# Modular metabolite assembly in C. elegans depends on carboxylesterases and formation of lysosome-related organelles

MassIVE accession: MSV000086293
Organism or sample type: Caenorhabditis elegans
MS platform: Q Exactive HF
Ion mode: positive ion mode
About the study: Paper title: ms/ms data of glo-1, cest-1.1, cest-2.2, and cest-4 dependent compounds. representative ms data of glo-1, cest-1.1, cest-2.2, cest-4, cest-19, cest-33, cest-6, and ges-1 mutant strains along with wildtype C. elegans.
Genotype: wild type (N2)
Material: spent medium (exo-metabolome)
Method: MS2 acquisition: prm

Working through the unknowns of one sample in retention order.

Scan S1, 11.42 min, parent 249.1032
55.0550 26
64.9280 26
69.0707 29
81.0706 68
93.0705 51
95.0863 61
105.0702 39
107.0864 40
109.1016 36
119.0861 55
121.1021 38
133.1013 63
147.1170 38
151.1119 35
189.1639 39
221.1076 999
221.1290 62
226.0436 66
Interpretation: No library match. No confident formula. By mass alone: 133.1013 C10H13+, 119.0861 C9H11+, 95.0863 C7H11+, 93.0705 C7H9+, 81.0706 C6H9+.

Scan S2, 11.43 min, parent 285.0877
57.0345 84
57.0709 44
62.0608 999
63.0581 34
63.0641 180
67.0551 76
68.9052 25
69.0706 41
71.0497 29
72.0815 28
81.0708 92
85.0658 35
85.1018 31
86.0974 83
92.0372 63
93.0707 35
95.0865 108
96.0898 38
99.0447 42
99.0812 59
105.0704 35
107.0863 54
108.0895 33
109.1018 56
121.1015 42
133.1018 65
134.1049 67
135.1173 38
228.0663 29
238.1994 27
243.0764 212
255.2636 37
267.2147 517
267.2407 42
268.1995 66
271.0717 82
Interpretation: Composition C15H13N2O4+; not identified further. This scan alone may not settle the call.

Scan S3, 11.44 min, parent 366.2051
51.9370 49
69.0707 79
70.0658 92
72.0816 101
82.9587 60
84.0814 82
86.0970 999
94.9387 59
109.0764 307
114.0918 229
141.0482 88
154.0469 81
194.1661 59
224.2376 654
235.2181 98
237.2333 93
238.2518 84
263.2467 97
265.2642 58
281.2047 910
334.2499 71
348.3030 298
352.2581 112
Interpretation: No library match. No confident formula. By mass alone: 114.0918 C6H12NO+, 109.0764 C6H9N2+, 86.0970 C5H12N+, 84.0814 C5H10N+, 70.0658 C4H8N+, 69.0707 C5H9+.

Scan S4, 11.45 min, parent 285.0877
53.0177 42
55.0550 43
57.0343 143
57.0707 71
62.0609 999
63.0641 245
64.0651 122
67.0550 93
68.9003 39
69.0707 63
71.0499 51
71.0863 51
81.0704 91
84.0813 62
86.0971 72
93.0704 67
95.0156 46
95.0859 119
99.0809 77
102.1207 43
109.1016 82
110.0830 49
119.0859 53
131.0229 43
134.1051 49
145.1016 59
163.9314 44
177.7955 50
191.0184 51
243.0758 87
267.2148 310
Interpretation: Tentative composition C15H13N2O4+. This scan alone may not settle the call.

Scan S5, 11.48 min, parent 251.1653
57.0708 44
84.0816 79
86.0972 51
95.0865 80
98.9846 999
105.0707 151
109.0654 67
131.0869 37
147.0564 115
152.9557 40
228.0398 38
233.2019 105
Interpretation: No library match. No confident formula. By mass alone: 109.0654 C7H9O+, 105.0707 C8H9+, 86.0972 C5H12N+, 84.0816 C5H10N+.

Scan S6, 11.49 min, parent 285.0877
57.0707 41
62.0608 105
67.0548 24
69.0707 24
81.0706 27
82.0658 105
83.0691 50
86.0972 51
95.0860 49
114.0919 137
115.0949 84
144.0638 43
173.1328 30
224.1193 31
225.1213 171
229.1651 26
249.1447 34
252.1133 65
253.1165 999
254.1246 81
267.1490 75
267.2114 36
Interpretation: Tentative composition C15H13N2O4+. This scan alone may not settle the call. Much of the strong signal is not assigned to this ion.

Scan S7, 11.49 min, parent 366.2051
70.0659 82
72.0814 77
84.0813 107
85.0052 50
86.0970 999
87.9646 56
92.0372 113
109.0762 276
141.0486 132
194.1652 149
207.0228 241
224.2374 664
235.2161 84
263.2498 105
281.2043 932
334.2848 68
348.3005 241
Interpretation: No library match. No confident formula. By mass alone: 109.0762 C6H9N2+, 86.0970 C5H12N+, 84.0813 C5H10N+, 72.0814 C4H10N+, 70.0659 C4H8N+.

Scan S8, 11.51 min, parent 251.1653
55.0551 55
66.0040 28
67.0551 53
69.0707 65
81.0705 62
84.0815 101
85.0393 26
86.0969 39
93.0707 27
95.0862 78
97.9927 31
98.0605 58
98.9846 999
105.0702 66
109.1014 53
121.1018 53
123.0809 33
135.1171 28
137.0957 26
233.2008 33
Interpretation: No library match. No confident formula. By mass alone: 121.1018 C9H13+, 109.1014 C8H13+, 105.0702 C8H9+, 95.0862 C7H11+, 84.0815 C5H10N+, 81.0705 C6H9+.

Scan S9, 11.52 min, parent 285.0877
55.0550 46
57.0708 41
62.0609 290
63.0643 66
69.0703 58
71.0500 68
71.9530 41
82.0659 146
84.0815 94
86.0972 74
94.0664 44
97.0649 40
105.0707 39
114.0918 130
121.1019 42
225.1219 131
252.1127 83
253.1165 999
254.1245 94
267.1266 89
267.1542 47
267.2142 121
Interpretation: Tentative composition C15H13N2O4+. This scan alone may not settle the call. Much of the strong signal is not assigned to this ion.

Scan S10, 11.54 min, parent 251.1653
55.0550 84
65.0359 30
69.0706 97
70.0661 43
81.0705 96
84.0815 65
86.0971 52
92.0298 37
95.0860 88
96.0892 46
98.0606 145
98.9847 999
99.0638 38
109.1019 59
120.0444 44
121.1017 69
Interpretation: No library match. No confident formula. By mass alone: 121.1017 C9H13+, 109.1019 C8H13+, 95.0860 C7H11+, 86.0971 C5H12N+, 84.0815 C5H10N+, 81.0705 C6H9+, 69.0706 C5H9+.

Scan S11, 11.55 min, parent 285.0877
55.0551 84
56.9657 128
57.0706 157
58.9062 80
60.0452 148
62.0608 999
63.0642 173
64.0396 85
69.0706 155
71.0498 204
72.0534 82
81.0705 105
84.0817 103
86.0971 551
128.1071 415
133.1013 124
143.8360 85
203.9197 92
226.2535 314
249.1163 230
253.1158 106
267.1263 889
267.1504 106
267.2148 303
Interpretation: Tentative composition C15H13N2O4+. This scan alone may not settle the call.

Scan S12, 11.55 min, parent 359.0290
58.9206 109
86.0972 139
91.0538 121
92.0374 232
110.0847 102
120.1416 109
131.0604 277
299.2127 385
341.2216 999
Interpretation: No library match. No confident formula. By mass alone: 131.0604 C8H7N2+, 86.0972 C5H12N+.

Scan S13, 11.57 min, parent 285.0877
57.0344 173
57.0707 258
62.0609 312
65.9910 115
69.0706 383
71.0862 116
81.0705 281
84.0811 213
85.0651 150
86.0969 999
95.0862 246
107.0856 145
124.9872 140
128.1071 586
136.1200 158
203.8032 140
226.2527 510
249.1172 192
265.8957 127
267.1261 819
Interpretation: Tentative composition C15H13N2O4+. This scan alone may not settle the call.

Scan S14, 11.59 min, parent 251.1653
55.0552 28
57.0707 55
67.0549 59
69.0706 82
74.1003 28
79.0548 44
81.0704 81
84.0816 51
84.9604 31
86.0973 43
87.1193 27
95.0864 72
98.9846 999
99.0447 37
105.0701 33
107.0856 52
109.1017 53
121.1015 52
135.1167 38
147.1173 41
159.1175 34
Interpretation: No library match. No confident formula. By mass alone: 121.1015 C9H13+, 109.1017 C8H13+, 107.0856 C8H11+, 95.0864 C7H11+, 81.0704 C6H9+, 69.0706 C5H9+, 67.0549 C5H7+, 57.0707 C4H9+.

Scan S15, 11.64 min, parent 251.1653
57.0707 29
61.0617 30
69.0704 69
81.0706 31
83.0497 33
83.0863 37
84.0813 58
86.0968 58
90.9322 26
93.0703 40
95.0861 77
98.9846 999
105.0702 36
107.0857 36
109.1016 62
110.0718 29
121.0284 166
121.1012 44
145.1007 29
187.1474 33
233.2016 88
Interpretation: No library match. No confident formula. By mass alone: 109.1016 C8H13+, 95.0861 C7H11+, 86.0968 C5H12N+, 84.0813 C5H10N+, 69.0704 C5H9+.

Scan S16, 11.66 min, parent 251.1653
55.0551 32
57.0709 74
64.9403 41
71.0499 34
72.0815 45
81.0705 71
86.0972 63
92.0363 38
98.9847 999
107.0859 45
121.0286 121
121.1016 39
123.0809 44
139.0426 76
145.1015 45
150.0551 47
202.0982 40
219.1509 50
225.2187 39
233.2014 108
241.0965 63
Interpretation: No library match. No confident formula. By mass alone: 86.0972 C5H12N+, 81.0705 C6H9+.
